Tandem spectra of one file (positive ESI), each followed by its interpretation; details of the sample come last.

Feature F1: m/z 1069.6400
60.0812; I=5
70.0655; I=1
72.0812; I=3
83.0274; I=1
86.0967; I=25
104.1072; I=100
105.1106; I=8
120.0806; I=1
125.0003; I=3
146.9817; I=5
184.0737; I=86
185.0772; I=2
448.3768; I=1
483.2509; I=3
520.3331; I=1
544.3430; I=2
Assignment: Low-mass fragments fit 104.1072 C5H14NO+, 86.0967 C5H12N+, 60.0812 C3H10N+. Often a marker: 104.1072 (choline); isomers are possible. It comes off at 6.0 min.

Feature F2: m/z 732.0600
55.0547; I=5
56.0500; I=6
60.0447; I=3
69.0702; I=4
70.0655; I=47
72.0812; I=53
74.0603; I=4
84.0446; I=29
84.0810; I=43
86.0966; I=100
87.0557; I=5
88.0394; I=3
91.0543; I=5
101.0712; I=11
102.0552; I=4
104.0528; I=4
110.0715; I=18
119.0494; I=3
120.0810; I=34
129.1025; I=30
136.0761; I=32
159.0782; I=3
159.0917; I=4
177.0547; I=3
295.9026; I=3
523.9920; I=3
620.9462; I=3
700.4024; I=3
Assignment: Low-mass fragments fit 136.0761 C8H10NO+, 129.1025 C6H13N2O+, 120.0810 C8H10N+, 110.0715 C5H8N3+, 101.0712 C4H9N2O+, 86.0966 C5H12N+, 84.0810 C5H10N+, 84.0446 C4H6NO+, 72.0812 C4H10N+, 70.0655 C4H8N+, 56.0500 C3H6N+, 55.0547 C4H7+. Often a marker: 136.0761 (tyrosine immonium), 120.0810 (phenylalanine immonium), 110.0715 (histidine immonium); isomers are possible. It comes off at 4.9 min.

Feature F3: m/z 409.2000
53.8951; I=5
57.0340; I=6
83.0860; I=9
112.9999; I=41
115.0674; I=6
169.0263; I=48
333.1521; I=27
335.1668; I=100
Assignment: Low-mass fragments fit 83.0860 C6H11+, 57.0340 C3H5O+. It comes off at 9.2 min.

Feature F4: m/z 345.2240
56.0499; I=7 "C3H6N+"
60.0449; I=8 "C2H6NO+"
60.0562; I=8
70.0655; I=48 "C4H8N+"
72.0811; I=34 "C4H10N+"
74.0605; I=9 "C3H8NO+"
84.0446; I=10 "C4H6NO+"
84.0809; I=38 "C5H10N+"
86.0966; I=100 "C5H12N+"
100.0506; I=7 "C3H6N3O+"
101.0712; I=13 "C4H9N2O+"
110.0713; I=12 "C5H8N3+"
112.0872; I=10 "C5H10N3+"
115.0865; I=7 "C5H11N2O+"
116.0708; I=17 "C5H10NO2+"
120.0808; I=18 "C8H10N+"
129.1023; I=30 "C6H13N2O+"
130.0864; I=11 "C6H12NO2+"
136.0758; I=9 "C8H10NO+"
143.1181; I=13 "C7H15N2O+"
147.1127; I=9 "C6H15N2O2+"
158.0927; I=26 "C6H12N3O2+"
171.1130; I=7 "C8H15N2O2+"
175.1191; I=64 "C6H15N4O2+"
187.1444; I=86 "C9H19N2O2+"
215.1144; I=16 "C8H15N4O3+"
215.1394; I=15 "C10H19N2O3+"
345.2251; I=100 "C14H29N6O4+ precursor"
Assignment: [M+H]+ of C14H28N6O4; a weak lead is Gly-Ile-Arg, CCC(C)C(NC(=O)CN)C(=O)NC(CCCN=C(N)N)C(=O)O or something close to it. It comes off at 2.5 min.

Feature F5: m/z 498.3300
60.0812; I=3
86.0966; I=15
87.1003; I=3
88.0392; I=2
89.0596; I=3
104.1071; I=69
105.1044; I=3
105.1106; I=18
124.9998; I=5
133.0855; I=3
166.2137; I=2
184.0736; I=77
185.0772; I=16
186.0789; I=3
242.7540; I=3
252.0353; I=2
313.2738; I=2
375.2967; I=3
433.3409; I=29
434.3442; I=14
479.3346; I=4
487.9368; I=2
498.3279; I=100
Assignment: Low-mass fragments fit 104.1071 C5H14NO+, 86.0966 C5H12N+. Often a marker: 104.1071 (choline); isomers are possible. It comes off at 6.6 min.

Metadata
Sample origin: Mus musculus
MS platform: Q Exactive
Method: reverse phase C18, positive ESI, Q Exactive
Material: colon
Extract: methanol-water (1:1)
Project: ABX 3D Mouse Plates 1-16
